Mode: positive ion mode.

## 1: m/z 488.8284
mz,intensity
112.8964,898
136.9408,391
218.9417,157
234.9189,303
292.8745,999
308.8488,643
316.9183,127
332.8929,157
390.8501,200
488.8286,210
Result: Reads as inorganic or metal-containing ion. It comes off at 0.4 min.

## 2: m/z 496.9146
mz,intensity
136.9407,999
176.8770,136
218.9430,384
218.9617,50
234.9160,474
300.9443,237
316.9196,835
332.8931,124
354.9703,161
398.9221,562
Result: Reads as inorganic or metal-containing ion. It comes off at 0.5 min.

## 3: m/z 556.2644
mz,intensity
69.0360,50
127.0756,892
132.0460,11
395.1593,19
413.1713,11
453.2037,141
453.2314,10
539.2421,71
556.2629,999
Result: Ion C29H38N3O8+, likely [M+NH4]+ of C29H34N2O8; structure open. Class: Benzene and substituted derivatives. It comes off at 0.8 min.
Chance of each structure for C29H34N2O8 [M+NH4]+: C=C(C)C(=O)OCCCOC(=O)Nc1ccc(Cc2ccc(NC(=O)OCCCOC(=O)C(=C)C)cc2)cc1, p=20% | C=C(C)C(=O)OCC(C)OC(=O)Nc1ccc(Cc2ccc(NC(=O)OC(C)COC(=O)C(=C)C)cc2)cc1, p=16% | none of these, p=64%
Assigned peaks: 127.0756 C7H11O2+ | 453.2037 C25H29N2O6+ | 539.2421 C29H35N2O8+ loss of NH3 | 556.2629 C29H38N3O8+ precursor

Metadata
Organism or sample type: Homo sapiens
Method: QTOF positive mode
Material: plasma
Title: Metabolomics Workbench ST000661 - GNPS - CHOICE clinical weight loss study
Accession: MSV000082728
